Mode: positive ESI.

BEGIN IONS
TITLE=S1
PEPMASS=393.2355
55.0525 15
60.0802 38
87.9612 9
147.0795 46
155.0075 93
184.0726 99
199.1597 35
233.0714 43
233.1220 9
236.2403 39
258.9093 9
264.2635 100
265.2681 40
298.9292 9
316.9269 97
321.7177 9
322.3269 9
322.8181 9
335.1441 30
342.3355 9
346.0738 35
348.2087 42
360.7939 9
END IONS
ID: Small ions: 60.0802 C3H10N+, 55.0525 C4H7+. Observed at 12.6 min. Collision energy 20.

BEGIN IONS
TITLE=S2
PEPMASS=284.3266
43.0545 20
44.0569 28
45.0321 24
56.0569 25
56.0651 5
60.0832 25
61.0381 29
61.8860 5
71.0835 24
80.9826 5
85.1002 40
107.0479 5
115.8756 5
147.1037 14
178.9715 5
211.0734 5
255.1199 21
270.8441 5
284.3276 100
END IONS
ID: Ion formula C19H42N+; adduct and structure open. A better scan would help confirm this. Observed at 12.6 min. Collision energy 20.

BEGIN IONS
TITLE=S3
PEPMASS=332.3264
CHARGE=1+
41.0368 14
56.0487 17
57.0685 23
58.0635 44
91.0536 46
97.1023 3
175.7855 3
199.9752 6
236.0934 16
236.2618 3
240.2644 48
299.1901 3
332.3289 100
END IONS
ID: [M]+ of C23H42N; probably Benzyl-dimethyl-tetradecylammonium, CCCCCCCCCCCCCC[N+](C)(C)Cc1ccccc1 or a near isomer. Class: Benzene and substituted derivatives. Confidence 0.90. Observed at 12.6 min. Collision energy 20.
Possible structures for C23H42N [M]+ (probability): 0.90 Benzyl-dimethyl-tetradecylammonium, CCCCCCCCCCCCCC[N+](C)(C)Cc1ccccc1 | 0.10 none of these
Peak assignments: 41.0368 = C3H5+ | 56.0487 = C3H6N+ | 57.0685 = C4H9+ | 58.0635 = C3H8N+ | 91.0536 = C7H7+ | 97.1023 = C7H13+ | 332.3289 = C23H42N+ (precursor)

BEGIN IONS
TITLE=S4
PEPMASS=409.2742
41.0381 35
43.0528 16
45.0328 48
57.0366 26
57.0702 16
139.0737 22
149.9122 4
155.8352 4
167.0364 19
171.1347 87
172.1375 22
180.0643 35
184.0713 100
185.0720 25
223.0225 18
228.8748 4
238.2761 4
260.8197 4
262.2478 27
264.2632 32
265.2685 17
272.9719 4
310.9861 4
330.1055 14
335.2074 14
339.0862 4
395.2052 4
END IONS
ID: Small ions: 57.0702 C4H9+, 45.0328 C2H5O+, 43.0528 C3H7+, 41.0381 C3H5+. Observed at 12.6 min. Collision energy 20.

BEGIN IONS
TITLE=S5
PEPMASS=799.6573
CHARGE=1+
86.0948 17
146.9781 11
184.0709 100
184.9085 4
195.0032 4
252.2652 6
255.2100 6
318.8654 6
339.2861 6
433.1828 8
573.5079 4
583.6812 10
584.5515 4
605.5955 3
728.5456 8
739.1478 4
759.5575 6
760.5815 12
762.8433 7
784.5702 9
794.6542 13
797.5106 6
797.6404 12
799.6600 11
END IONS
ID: Tentative composition C46H92N2O6P+. Confidence 0.58. Observed at 12.6 min. Collision energy 20.
Peak assignments: 86.0948 = C5H12N+ | 184.0709 = C5H15NO4P+ | 252.2652 = C17H34N+ | 255.2100 = C19H27+ | 339.2861 = C21H39O3+ | 799.6600 = C46H92N2O6P+ (precursor)

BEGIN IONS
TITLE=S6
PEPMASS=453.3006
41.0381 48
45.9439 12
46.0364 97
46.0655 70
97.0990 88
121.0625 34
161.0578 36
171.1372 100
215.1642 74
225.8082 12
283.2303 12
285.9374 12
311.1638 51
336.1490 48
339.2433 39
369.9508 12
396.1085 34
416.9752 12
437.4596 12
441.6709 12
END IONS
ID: Small ions: 97.0990 C7H13+, 46.0655 C2H8N+, 41.0381 C3H5+. Observed at 12.6 min. Collision energy 20.

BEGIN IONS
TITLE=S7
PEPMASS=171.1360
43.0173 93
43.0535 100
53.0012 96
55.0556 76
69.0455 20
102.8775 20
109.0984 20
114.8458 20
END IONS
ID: Tentative formulas, best first: C10H19O2+ 0.62. Under C10H19O2+: assigned ions: 55.0556 C4H7+, 53.0012 C3HO+, 43.0535 C3H7+, 43.0173 C2H3O+. Observed at 12.6 min. Collision energy 20.

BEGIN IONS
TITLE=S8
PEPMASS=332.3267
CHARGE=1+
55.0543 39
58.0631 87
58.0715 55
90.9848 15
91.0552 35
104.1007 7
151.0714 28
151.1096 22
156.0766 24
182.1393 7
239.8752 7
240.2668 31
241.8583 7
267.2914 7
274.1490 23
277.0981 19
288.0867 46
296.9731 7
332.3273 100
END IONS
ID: [M]+ of C23H42N; a weak lead is Benzyl-dimethyl-tetradecylammonium, CCCCCCCCCCCCCC[N+](C)(C)Cc1ccccc1 or something close to it. Observed at 12.6 min. Collision energy 20.

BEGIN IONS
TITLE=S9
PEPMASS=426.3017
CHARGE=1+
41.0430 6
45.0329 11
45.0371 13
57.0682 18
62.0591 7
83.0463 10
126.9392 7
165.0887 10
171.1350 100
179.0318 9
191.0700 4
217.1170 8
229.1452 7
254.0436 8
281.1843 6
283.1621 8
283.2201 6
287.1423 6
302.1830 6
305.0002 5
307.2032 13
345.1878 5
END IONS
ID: Small ions: 62.0591 C2H8NO+, 57.0682 C4H9+, 45.0329 C2H5O+. Observed at 12.6 min. Collision energy 20.

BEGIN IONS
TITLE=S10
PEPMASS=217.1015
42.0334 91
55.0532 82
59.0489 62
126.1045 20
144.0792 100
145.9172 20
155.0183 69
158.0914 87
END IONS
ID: Small ions: 59.0489 C3H7O+, 55.0532 C4H7+, 42.0334 C2H4N+. Observed at 12.6 min. Collision energy 20.

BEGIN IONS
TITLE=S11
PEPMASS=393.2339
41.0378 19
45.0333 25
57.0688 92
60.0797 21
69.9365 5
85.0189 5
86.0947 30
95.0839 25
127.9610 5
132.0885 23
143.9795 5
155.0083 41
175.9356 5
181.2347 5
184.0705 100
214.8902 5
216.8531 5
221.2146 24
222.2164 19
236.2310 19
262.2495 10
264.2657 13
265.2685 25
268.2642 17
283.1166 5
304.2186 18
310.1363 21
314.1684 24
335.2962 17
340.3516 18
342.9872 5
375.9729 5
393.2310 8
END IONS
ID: Small ions: 86.0947 C5H12N+, 60.0797 C3H10N+, 57.0688 C4H9+, 45.0333 C2H5O+, 41.0378 C3H5+. Observed at 12.6 min. Collision energy 20.

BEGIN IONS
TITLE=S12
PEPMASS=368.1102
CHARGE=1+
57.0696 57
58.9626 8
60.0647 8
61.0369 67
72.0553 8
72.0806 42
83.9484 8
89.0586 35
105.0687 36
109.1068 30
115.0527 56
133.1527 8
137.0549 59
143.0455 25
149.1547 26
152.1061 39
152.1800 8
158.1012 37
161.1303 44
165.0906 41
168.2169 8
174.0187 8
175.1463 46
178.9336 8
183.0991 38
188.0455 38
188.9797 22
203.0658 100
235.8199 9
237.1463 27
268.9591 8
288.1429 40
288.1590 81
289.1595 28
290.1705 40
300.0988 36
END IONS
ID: Losses from the precursor: HPO3 to 288.1429, C6H12O6 to 188.0455. Small ions: 89.0586 C4H9O2+, 72.0806 C4H10N+, 57.0696 C4H9+. Observed at 12.6 min. Collision energy 20.

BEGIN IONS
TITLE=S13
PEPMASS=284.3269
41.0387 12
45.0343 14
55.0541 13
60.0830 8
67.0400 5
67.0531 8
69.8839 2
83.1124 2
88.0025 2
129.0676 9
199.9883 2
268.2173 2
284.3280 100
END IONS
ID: Ion formula C19H42N+; adduct and structure open. A better scan would help confirm this. Observed at 12.6 min. Collision energy 20.

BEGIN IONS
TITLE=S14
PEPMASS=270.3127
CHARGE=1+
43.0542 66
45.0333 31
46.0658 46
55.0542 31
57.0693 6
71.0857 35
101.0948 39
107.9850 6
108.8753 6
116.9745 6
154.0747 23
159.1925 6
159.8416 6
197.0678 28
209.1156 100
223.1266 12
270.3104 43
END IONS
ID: Tentative composition C18H40N+. Much of the strong signal is not assigned to this ion. Observed at 12.6 min. Collision energy 20.

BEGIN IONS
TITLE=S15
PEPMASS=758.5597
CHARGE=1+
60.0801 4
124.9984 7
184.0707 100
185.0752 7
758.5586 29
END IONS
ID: Tentatively the lipid PC 34:2 (C42H80NO8P, [M+H]+). Confidence 0.53. Observed at 12.6 min. Collision energy 20.
Peak assignments: 124.9984 = C2H6O4P+ | 184.0707 = C5H15NO4P+ | 758.5586 = C42H81NO8P+ (precursor)

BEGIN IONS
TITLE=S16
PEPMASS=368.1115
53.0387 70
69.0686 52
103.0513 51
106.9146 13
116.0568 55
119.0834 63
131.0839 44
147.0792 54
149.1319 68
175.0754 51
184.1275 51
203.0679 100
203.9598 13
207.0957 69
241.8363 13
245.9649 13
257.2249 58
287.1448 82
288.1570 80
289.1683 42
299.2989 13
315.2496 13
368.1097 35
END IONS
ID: Losses from the precursor: SO3 to 288.1570. Small ions: 69.0686 C5H9+. Observed at 12.6 min. Collision energy 20.

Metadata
Organism: Homo sapiens
MS platform: Bruker TIMS tof MS
This injection: material: urine; extract: FASP filtrate; factor: Metabolite peak Area; sample source: Urine
Data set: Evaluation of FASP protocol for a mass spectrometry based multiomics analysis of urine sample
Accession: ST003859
